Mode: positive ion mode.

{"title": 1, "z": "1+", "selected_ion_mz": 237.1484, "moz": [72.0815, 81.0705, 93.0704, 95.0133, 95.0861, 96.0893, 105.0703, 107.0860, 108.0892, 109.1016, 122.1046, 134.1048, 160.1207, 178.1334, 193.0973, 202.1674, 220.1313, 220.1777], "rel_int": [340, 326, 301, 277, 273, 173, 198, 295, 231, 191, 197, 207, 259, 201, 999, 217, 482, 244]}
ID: Low-mass fragments fit 109.1016 C8H13+, 107.0860 C8H11+, 105.0703 C8H9+, 95.0861 C7H11+, 95.0133 C5H3O2+, 93.0704 C7H9+. Retention 9.3 min.

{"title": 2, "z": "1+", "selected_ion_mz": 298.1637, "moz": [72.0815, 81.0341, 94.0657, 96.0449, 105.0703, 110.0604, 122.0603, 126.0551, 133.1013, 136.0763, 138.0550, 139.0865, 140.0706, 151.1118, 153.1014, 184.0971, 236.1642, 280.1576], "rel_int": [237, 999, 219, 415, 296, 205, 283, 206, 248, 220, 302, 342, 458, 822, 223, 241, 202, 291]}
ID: Low-mass fragments fit 151.1118 C10H15O+, 140.0706 C7H10NO2+, 139.0865 C7H11N2O+, 138.0550 C7H8NO2+, 136.0763 C8H10NO+, 133.1013 C10H13+, 126.0551 C6H8NO2+, 122.0603 C7H8NO+, 110.0604 C6H8NO+, 105.0703 C8H9+, 96.0449 C5H6NO+, 94.0657 C6H8N+. Commonly read as 136.0763 (tyrosine immonium), though other structures fit. Retention 9.1 min.

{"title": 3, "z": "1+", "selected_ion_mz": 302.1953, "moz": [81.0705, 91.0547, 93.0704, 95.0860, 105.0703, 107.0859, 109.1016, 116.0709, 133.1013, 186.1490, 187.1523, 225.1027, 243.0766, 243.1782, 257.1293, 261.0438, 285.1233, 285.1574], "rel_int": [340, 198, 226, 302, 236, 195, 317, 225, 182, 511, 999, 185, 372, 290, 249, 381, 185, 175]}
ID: Low-mass fragments fit 133.1013 C10H13+, 116.0709 C5H10NO2+, 109.1016 C8H13+, 107.0859 C8H11+, 105.0703 C8H9+, 95.0860 C7H11+, 93.0704 C7H9+, 91.0547 C7H7+. Commonly read as 91.0547 (benzyl or tropylium), though other structures fit. Retention 9.3 min.

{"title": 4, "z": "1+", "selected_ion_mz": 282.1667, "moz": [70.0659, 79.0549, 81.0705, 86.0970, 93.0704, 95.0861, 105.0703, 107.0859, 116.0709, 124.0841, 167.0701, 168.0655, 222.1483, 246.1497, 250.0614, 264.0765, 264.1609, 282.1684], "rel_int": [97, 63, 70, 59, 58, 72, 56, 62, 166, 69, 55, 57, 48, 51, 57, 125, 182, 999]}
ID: Low-mass fragments fit 116.0709 C5H10NO2+, 95.0861 C7H11+, 86.0970 C5H12N+. Commonly read as 86.0970 (leucine or isoleucine immonium), though other structures fit. Retention 9.2 min.

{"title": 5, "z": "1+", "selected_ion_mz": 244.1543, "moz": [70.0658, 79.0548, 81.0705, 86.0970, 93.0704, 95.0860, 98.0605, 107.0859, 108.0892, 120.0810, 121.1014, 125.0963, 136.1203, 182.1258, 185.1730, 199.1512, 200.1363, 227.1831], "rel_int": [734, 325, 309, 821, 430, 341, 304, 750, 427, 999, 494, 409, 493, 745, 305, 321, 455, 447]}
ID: Best ion formula, uncertain: C12H22NO4+. Retention 9.2 min.
Annotated peaks: 125.0963 C8H13O+; 121.1014 C9H13+; 107.0859 C8H11+; 95.0860 C7H11+; 93.0704 C7H9+; 81.0705 C6H9+; 79.0548 C6H7+

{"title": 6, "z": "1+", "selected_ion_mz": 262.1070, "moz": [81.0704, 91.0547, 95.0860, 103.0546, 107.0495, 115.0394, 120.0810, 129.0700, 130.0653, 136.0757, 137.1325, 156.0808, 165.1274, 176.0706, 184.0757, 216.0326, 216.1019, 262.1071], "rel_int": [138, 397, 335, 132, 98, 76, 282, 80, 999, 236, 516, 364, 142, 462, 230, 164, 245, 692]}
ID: Likely formula C14H15NO4 ([M+H]+, ion C14H16NO4+). Retention 9.2 min.
Annotated peaks: 262.1071 C14H16NO4+ (precursor); 216.1019 C13H14NO2+ (CH2O2 lost); 184.0757 C12H10NO+ (C2H6O3 lost); 176.0706 C10H10NO2+ (C4H6O2 lost); 156.0808 C11H10N+; 136.0757 C8H10NO+; 130.0653 C9H8N+; 129.0700 C10H9+; 120.0810 C8H10N+; 115.0394 C5H7O3+; 107.0495 C7H7O+; 103.0546 C8H7+; 95.0860 C7H11+; 91.0547 C7H7+; 81.0704 C6H9+

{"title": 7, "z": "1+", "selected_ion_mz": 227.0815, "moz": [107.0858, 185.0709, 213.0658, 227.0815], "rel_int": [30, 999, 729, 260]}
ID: Tentatively methyl 9H-pyrido[3,4-b]indole-3-carboxylate, COC(=O)c1cc2c(cn1)[nH]c1ccccc12 (C13H10N2O2, [M+H]+). Retention 9.2 min.
Annotated peaks: 227.0815 C13H11N2O2+ (precursor); 213.0658 C12H9N2O2+ (CH2 lost); 185.0709 C11H9N2O+ (C2H2O lost)
Possible structures for C13H10N2O2 [M+H]+ (probability): methyl 9H-pyrido[3,4-b]indole-3-carboxylate, COC(=O)c1cc2c(cn1)[nH]c1ccccc12 (62%); COC(=O)c1nccc2c1[nH]c1ccccc12 (12%); not listed (26%)

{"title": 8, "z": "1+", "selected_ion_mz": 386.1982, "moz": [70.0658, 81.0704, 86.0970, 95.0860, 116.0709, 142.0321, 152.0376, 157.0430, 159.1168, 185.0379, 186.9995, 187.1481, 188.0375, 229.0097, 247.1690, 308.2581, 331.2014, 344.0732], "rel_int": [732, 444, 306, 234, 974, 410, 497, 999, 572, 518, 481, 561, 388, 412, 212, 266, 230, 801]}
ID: Low-mass fragments fit 159.1168 C12H15+, 116.0709 C5H10NO2+, 95.0860 C7H11+, 86.0970 C5H12N+, 81.0704 C6H9+. Commonly read as 86.0970 (leucine or isoleucine immonium), though other structures fit. Retention 9.1 min.

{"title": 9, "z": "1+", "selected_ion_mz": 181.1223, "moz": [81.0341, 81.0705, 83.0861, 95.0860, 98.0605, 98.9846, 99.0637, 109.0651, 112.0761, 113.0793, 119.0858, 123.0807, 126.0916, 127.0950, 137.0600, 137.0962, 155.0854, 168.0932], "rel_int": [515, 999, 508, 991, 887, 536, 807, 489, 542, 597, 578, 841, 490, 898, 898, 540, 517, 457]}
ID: Low-mass fragments fit 137.0962 C9H13O+, 137.0600 C8H9O2+, 126.0916 C7H12NO+, 123.0807 C8H11O+, 119.0858 C9H11+, 112.0761 C6H10NO+, 109.0651 C7H9O+, 95.0860 C7H11+, 83.0861 C6H11+. Retention 9.3 min.

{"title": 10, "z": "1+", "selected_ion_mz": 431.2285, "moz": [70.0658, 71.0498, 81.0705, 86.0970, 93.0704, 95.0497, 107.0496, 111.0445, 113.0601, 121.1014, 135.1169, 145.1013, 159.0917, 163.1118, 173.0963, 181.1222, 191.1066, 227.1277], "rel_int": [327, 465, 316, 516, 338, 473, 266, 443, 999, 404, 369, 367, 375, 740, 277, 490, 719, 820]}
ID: Low-mass fragments fit 163.1118 C11H15O+, 159.0917 C10H11N2+, 145.1013 C11H13+, 135.1169 C10H15+, 121.1014 C9H13+, 113.0601 C6H9O2+, 111.0445 C6H7O2+, 107.0496 C7H7O+, 95.0497 C6H7O+, 93.0704 C7H9+. Commonly read as 159.0917 (tryptophan immonium), though other structures fit. Tentative formulas, best first: C22H31N4O5+ (score 0.35, explains 81%). Retention 9.2 min.

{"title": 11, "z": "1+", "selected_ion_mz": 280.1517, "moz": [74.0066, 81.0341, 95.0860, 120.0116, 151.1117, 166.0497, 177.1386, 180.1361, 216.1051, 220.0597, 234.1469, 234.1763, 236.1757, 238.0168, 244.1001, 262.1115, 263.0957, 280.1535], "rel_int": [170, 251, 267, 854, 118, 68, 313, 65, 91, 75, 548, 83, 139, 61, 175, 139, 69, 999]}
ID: Losses from the precursor: CH2O2 to 234.1469. Low-mass fragments fit 151.1117 C10H15O+, 95.0860 C7H11+. Retention 9.1 min.

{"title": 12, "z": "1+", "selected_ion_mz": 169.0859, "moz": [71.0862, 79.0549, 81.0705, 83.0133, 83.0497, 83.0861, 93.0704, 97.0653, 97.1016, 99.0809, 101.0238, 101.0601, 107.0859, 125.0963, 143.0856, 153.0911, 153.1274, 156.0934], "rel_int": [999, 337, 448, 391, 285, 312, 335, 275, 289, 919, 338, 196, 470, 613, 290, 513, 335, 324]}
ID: Likely formula C9H12O3 ([M+H]+, ion C9H13O3+). Retention 9.2 min.
Annotated peaks: 125.0963 C8H13O+ (CO2 lost); 107.0859 C8H11+ (CH2O3 lost); 101.0601 C5H9O2+ (C4H4O lost); 101.0238 C4H5O3+ (C5H8 lost); 99.0809 C6H11O+ (C3H2O2 lost); 97.1016 C7H13+ (C2O3 lost); 97.0653 C6H9O+ (C3H4O2 lost); 93.0704 C7H9+ (C2H4O3 lost); 83.0861 C6H11+ (C3H2O3 lost); 83.0497 C5H7O+ (C4H6O2 lost); 83.0133 C4H3O2+ (C5H10O lost); 81.0705 C6H9+ (C3H4O3 lost); 79.0549 C6H7+ (C3H6O3 lost); 71.0862 C5H11+ (C4H2O3 lost)

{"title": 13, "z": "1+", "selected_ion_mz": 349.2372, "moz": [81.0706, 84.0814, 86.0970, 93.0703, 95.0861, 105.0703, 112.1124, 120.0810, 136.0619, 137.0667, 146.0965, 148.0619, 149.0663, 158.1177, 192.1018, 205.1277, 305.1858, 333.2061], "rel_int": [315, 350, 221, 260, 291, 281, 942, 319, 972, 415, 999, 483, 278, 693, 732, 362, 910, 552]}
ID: Low-mass fragments fit 158.1177 C8H16NO2+, 148.0619 C6H6N5+, 146.0965 C10H12N+, 136.0619 C5H6N5+, 120.0810 C8H10N+, 112.1124 C7H14N+, 105.0703 C8H9+, 95.0861 C7H11+, 93.0703 C7H9+. Commonly read as 136.0619 (protonated adenine), 120.0810 (phenylalanine immonium), though other structures fit. Retention 9.2 min.

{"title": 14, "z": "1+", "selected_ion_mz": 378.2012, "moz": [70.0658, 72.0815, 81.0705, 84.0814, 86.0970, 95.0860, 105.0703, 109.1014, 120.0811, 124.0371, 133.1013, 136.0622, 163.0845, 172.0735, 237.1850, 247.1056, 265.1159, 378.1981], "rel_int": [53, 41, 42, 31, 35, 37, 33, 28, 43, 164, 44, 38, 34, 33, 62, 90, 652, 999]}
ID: Low-mass fragments fit 136.0622 C5H6N5+, 133.1013 C10H13+, 120.0811 C8H10N+, 105.0703 C8H9+, 95.0860 C7H11+, 86.0970 C5H12N+. Retention 9.2 min.

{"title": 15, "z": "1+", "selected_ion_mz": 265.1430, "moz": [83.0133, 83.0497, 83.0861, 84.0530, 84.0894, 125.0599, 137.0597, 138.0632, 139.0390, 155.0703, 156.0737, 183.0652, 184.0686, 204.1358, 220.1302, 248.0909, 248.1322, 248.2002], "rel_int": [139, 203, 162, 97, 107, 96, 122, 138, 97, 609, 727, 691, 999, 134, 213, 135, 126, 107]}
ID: Low-mass fragments fit 155.0703 C8H11O3+, 139.0390 C7H7O3+, 125.0599 C7H9O2+, 83.0861 C6H11+, 83.0497 C5H7O+, 83.0133 C4H3O2+. Retention 9.2 min.

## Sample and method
Species: Streptomyces clavuligerus
Genotype: wild type
Strain: ATCC 27064
Title: Streptomyces clavuligerus Lab
